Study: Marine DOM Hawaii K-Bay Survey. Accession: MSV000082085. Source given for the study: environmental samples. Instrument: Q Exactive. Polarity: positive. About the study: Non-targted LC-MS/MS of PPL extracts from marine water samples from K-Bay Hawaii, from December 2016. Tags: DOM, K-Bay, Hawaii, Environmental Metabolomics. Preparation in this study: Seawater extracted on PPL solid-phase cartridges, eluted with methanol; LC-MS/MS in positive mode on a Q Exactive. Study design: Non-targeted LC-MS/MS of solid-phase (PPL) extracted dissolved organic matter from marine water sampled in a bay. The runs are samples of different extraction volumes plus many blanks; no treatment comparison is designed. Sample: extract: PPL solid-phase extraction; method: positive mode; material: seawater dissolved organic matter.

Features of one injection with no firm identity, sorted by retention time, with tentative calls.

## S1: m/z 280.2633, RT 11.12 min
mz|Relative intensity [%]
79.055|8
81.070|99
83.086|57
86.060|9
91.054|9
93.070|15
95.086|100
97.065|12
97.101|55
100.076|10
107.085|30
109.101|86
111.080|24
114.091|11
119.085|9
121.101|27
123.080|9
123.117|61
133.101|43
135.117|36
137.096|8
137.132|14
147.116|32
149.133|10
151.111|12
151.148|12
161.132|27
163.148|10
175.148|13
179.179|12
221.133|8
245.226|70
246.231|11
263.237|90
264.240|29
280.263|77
Low-mass fragments fit 149.133 C11H17+, 137.132 C10H17+, 135.117 C10H15+, 123.117 C9H15+, 109.101 C8H13+, 107.085 C8H11+, 97.101 C7H13+, 95.086 C7H11+, 93.070 C7H9+, 86.060 C4H8NO+, 83.086 C6H11+, 81.070 C6H9+, 79.055 C6H7+. No formula scored well. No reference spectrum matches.

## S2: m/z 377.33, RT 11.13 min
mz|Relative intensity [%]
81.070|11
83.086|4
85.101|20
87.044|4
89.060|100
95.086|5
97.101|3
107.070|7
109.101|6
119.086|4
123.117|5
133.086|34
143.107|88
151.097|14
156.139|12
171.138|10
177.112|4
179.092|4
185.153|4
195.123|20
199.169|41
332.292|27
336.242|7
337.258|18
Low-mass fragments fit 123.117 C9H15+, 109.101 C8H13+, 107.070 C4H11O3+, 95.086 C7H11+, 89.060 C4H9O2+, 85.101 C6H13+, 81.070 C6H9+. Often a marker: 89.060 (polyethylene glycol unit); isomers are possible. No formula scored well. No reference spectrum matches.

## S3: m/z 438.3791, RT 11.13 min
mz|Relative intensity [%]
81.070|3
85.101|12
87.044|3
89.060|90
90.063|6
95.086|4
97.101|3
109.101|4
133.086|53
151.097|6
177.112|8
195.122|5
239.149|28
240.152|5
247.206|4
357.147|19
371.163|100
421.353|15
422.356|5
Low-mass fragments fit 89.060 C4H9O2+, 85.101 C6H13+. Often a marker: 89.060 (polyethylene glycol unit); isomers are possible. No formula scored well. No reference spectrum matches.

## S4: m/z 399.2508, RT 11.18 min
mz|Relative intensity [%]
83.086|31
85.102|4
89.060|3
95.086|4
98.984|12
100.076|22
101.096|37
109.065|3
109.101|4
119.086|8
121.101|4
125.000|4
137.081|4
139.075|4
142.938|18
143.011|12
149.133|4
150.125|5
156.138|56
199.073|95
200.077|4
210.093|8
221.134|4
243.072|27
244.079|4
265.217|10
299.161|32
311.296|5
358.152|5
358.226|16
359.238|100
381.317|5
Low-mass fragments fit 119.086 C9H11+, 83.086 C6H11+. No formula scored well. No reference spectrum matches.

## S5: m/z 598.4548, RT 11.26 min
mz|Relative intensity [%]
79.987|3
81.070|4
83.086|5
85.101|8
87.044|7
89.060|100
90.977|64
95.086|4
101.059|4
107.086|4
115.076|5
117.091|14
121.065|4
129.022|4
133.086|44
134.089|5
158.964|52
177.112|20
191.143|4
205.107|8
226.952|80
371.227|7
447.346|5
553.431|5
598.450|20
Low-mass fragments fit 89.060 C4H9O2+, 87.044 C4H7O2+, 85.101 C6H13+, 83.086 C6H11+. Often a marker: 89.060 (polyethylene glycol unit); isomers are possible. No formula scored well. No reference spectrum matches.

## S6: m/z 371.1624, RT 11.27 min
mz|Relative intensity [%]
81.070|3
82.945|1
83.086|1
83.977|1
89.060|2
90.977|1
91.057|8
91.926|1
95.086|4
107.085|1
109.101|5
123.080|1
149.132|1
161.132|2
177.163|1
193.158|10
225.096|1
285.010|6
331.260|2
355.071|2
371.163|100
Reads as siloxane background ion. A better scan would help confirm this.

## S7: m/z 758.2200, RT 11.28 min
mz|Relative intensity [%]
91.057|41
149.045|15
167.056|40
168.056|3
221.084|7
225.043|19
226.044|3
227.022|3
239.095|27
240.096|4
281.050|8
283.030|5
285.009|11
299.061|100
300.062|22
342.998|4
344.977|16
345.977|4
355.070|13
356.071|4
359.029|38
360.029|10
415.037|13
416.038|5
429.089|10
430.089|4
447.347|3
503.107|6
Reads as siloxane background ion.

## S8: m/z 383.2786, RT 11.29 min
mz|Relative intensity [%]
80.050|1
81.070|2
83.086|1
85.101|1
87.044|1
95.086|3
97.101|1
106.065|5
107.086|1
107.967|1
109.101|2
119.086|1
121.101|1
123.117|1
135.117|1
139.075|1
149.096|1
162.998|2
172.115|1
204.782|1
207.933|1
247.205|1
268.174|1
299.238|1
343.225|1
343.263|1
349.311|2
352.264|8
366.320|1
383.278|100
Low-mass fragments fit 135.117 C10H15+, 121.101 C9H13+, 119.086 C9H11+, 109.101 C8H13+, 107.086 C8H11+, 106.065 C7H8N+, 97.101 C7H13+, 95.086 C7H11+, 87.044 C4H7O2+, 85.101 C6H13+, 83.086 C6H11+, 81.070 C6H9+, 80.050 C5H6N+. No formula scored well. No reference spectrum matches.

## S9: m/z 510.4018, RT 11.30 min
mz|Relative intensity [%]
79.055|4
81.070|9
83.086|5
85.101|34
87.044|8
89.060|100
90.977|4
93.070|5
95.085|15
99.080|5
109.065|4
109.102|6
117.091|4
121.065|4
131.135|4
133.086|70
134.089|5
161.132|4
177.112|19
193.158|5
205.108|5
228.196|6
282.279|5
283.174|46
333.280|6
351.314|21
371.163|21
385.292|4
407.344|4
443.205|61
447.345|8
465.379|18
Low-mass fragments fit 109.102 C8H13+, 93.070 C7H9+, 89.060 C4H9O2+, 87.044 C4H7O2+, 85.101 C6H13+, 81.070 C6H9+. Often a marker: 89.060 (polyethylene glycol unit); isomers are possible. No formula scored well. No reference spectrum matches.

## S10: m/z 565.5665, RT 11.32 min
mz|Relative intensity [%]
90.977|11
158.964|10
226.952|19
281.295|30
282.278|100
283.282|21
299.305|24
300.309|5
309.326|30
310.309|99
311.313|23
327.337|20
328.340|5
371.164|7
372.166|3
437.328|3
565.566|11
No formula scored well. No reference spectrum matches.

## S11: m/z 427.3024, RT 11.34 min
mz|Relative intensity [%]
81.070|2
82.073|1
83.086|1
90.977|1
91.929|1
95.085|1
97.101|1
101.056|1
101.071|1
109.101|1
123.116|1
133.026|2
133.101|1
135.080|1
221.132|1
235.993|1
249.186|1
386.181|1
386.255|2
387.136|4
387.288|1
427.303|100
Low-mass fragments fit 133.101 C10H13+, 109.101 C8H13+, 101.071 C4H9N2O+, 97.101 C7H13+, 83.086 C6H11+, 81.070 C6H9+. No formula scored well. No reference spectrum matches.

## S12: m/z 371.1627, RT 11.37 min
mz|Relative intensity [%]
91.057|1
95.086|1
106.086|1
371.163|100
Reads as siloxane background ion. A better scan would help confirm this.

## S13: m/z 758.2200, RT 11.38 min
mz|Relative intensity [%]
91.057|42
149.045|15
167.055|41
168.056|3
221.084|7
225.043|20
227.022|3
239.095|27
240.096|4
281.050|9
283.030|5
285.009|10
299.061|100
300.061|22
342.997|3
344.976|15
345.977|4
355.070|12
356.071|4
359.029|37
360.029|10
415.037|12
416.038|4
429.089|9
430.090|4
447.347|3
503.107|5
Reads as siloxane background ion.

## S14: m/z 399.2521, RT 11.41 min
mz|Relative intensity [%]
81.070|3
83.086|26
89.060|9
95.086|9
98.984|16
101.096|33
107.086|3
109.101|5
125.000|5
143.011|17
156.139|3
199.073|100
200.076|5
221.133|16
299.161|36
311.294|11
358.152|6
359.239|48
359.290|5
Low-mass fragments fit 109.101 C8H13+, 95.086 C7H11+, 89.060 C4H9O2+, 83.086 C6H11+. No formula scored well. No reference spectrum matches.

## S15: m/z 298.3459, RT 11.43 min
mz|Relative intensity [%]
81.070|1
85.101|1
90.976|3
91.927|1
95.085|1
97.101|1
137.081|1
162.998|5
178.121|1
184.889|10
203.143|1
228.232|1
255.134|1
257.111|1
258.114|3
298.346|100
Low-mass fragments fit 97.101 C7H13+, 85.101 C6H13+, 81.070 C6H9+. No formula scored well. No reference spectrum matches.
